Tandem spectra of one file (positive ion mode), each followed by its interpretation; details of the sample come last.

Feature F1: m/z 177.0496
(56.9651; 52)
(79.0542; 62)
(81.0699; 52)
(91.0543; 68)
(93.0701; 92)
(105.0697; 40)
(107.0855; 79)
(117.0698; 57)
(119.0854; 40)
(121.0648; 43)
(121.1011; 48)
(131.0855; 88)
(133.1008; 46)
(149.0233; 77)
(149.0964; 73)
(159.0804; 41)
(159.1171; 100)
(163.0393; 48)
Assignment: Low-mass fragments fit 117.0698 C9H9+, 91.0543 C7H7+. No formula scored well. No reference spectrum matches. tR 3.1 min.

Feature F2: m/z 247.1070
(120.0807; 4) <C8H10N+>
(124.0866; 14)
(173.0713; 3)
(185.1007; 4)
(201.0653; 43) <C11H9N2O2+>
(205.0605; 3)
(219.0762; 13) <C11H11N2O3+>
(229.0969; 100) <C13H13N2O2+>
(233.0915; 5) <C12H13N2O3+>
(247.1076; 59) <C13H15N2O3+ precursor>
Assignment: Tentatively CCn1cc(C(=O)OC)c(=O)c2ccc(C)nc21 (C13H14N2O3, [M+H]+). A better scan would help confirm this. Estimated probability 0.53. tR 3.1 min.
Structure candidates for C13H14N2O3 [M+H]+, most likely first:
- CCn1cc(C(=O)OC)c(=O)c2ccc(C)nc21 (0.53)
- none of these (0.47)

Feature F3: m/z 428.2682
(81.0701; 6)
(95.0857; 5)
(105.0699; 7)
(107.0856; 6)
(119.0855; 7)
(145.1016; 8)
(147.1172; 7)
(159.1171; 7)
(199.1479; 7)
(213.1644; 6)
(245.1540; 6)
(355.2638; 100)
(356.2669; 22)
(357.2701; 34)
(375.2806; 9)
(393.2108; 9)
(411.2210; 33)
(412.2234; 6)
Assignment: Low-mass fragments fit 159.1171 C12H15+, 147.1172 C11H15+, 145.1016 C11H13+, 119.0855 C9H11+, 107.0856 C8H11+, 105.0699 C8H9+, 95.0857 C7H11+, 81.0701 C6H9+. No formula scored well. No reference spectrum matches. tR 3.4 min.

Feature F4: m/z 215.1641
(67.0542; 11) <C5H7+>
(69.0698; 18) <C5H9+>
(81.0697; 25) <C6H9+>
(83.0854; 14) <C6H11+>
(95.0854; 49) <C7H11+>
(105.0698; 7) <C8H9+>
(109.1010; 22) <C8H13+>
(119.0852; 9) <C9H11+>
(121.1009; 10) <C9H13+>
(123.0800; 7)
(133.1009; 9) <C10H13+>
(137.0959; 7) <C9H13O+>
(151.1481; 19) <C11H19+>
(159.0551; 20)
(161.1323; 10) <C12H17+>
(187.0499; 19)
(205.0605; 100)
(215.1641; 23) <C12H23O3+ precursor>
Assignment: Likely formula C12H22O3 ([M+H]+, ion C12H23O3+). Estimated probability 0.96. tR 3.3 min.

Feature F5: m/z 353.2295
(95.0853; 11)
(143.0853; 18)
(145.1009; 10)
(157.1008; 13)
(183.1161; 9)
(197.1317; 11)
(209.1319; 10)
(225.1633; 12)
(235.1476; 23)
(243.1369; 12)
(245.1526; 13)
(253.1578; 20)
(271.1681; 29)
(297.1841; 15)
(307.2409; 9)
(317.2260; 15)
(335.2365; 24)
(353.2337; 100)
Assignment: Low-mass fragments fit 157.1008 C12H13+, 145.1009 C11H13+, 143.0853 C11H11+, 95.0853 C7H11+. No formula scored well. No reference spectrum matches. tR 3.2 min.

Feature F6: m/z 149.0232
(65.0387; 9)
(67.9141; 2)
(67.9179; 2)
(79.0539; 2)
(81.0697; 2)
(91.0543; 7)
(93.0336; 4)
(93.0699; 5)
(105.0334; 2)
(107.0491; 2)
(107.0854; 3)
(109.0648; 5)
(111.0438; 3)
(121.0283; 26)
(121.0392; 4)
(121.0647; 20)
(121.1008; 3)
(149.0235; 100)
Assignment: Composition C8H5O3+; not identified further. May be an in-source fragment. tR 3.4 min.

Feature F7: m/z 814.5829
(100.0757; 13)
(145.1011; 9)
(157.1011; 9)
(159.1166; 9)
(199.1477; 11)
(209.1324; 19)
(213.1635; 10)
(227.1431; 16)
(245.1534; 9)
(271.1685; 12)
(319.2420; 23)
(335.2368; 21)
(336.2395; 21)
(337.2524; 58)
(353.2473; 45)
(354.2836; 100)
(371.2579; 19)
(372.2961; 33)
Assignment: Low-mass fragments fit 159.1166 C12H15+, 157.1011 C12H13+, 145.1011 C11H13+, 100.0757 C5H10NO+. No formula scored well. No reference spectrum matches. tR 3.2 min.

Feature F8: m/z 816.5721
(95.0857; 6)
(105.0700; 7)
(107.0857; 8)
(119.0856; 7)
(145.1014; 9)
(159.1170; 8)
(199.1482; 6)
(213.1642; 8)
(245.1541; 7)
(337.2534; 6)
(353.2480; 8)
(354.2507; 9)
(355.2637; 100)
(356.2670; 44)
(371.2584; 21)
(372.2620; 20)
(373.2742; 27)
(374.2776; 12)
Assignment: Low-mass fragments fit 159.1170 C12H15+, 145.1014 C11H13+, 119.0856 C9H11+, 107.0857 C8H11+, 105.0700 C8H9+, 95.0857 C7H11+. No formula scored well. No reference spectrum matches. tR 3.4 min.

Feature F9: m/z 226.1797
(55.0544; 46) <C4H7+>
(56.9650; 47)
(67.0543; 41) <C5H7+>
(69.0699; 43) <C5H9+>
(81.0698; 71) <C6H9+>
(83.0855; 53) <C6H11+>
(86.0600; 32) <C4H8NO+>
(86.0964; 44) <C5H12N+>
(93.0699; 34) <C7H9+>
(95.0856; 53) <C7H11+>
(107.0855; 35) <C8H11+>
(109.1010; 30) <C8H13+>
(121.1010; 33) <C9H13+>
(163.1481; 39) <C12H19+>
(180.1743; 67) <C12H22N+>
(185.1012; 80)
(194.1062; 55)
(226.1805; 100) <C13H24NO2+ precursor>
Assignment: Composition C13H24NO2+; not identified further. Estimated probability 0.99. tR 3.2 min.
Structure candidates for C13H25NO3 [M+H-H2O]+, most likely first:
- 13-amino-13-oxotridecanoic acid, NC(=O)CCCCCCCCCCCC(=O)O (in silico) (0.11)
- none of these (0.89)

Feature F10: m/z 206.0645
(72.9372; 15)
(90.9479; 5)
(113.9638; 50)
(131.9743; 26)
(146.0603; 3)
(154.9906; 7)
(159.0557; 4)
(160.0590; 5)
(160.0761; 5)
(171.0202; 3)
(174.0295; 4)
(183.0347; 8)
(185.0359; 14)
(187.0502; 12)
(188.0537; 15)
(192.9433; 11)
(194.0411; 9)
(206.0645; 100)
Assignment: Losses from the precursor: H2O to 188.0537, CH2O2 to 160.0590. No formula scored well. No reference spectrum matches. tR 3.1 min.

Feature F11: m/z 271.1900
(67.0543; 29) <C5H7+>
(69.0699; 36) <C5H9+>
(81.0698; 45) <C6H9+>
(93.0699; 33) <C7H9+>
(95.0855; 52) <C7H11+>
(109.1010; 30) <C8H13+>
(119.0854; 37) <C9H11+>
(121.1010; 30) <C9H13+>
(133.1010; 48) <C10H13+>
(161.1325; 31) <C12H17+>
(175.1481; 36) <C13H19+>
(207.1380; 39) <C13H19O2+>
(211.1692; 38) <C13H23O2+>
(221.1538; 52) <C14H21O2+>
(239.0525; 100)
(239.1641; 69) <C14H23O3+>
(254.0758; 82)
(271.1883; 32) <C15H27O4+ precursor>
Assignment: Best ion formula, uncertain: C15H27O4+. Estimated probability 0.69. tR 3.6 min.

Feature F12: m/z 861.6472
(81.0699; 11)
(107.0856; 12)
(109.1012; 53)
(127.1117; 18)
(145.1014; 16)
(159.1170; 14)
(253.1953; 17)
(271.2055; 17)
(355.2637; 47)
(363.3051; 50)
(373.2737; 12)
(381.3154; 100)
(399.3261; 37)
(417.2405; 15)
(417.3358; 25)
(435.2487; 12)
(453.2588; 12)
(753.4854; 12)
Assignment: Low-mass fragments fit 159.1170 C12H15+, 145.1014 C11H13+, 127.1117 C8H15O+, 109.1012 C8H13+, 107.0856 C8H11+, 81.0699 C6H9+. No formula scored well. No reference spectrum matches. tR 3.4 min.

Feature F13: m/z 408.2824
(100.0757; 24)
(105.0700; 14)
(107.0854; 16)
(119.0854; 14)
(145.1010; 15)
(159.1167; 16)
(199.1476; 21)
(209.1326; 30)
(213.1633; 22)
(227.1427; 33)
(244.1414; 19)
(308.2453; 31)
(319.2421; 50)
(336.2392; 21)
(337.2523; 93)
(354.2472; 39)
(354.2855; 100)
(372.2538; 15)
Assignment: Low-mass fragments fit 159.1167 C12H15+, 145.1010 C11H13+, 119.0854 C9H11+, 107.0854 C8H11+, 105.0700 C8H9+, 100.0757 C5H10NO+. No formula scored well. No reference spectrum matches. tR 3.2 min.

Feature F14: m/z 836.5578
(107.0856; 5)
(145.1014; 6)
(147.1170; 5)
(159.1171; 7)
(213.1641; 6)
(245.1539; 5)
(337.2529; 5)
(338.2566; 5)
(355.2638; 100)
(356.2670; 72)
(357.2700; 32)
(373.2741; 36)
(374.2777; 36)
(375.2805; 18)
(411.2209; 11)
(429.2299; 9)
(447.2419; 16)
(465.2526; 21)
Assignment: Low-mass fragments fit 159.1171 C12H15+, 145.1014 C11H13+. No formula scored well. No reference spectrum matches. tR 3.4 min.

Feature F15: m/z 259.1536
(55.0181; 7) <C3H3O+>
(79.0541; 7) <C6H7+>
(81.0698; 7) <C6H9+>
(93.0699; 10) <C7H9+>
(95.0855; 9) <C7H11+>
(107.0854; 16) <C8H11+>
(111.0438; 9) <C6H7O2+>
(121.1009; 22) <C9H13+>
(131.0856; 12) <C10H11+>
(133.1008; 7) <C10H13+>
(139.1115; 20) <C9H15O+>
(149.0961; 24) <C10H13O+>
(167.1065; 100) <C10H15O2+>
(177.0907; 9) <C11H13O2+>
(195.1012; 29) <C11H15O3+>
(213.1120; 25) <C11H17O4+>
(222.9865; 9)
(240.9970; 10)
Assignment: [M+H]+ of C13H22O5; a weak lead is dimethyl 4-oxoundecanedioate, COC(=O)CCCCCCC(=O)CCC(=O)OC or something close to it. Estimated probability 0.50. tR 3.3 min.
Structure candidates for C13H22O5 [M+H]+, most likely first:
- dimethyl 4-oxoundecanedioate, COC(=O)CCCCCCC(=O)CCC(=O)OC (0.14)
- none of these (0.86)

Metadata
Source given for the study: community of bacterial strains
Acquired on: Q Exactive Plus
Method: Q Exactive Plus, C18, positive mode
Medium: marine broth
Material: bacterial culture ethyl acetate extract
Setting: sponge outer cup
Extract: ethyl acetate
Study: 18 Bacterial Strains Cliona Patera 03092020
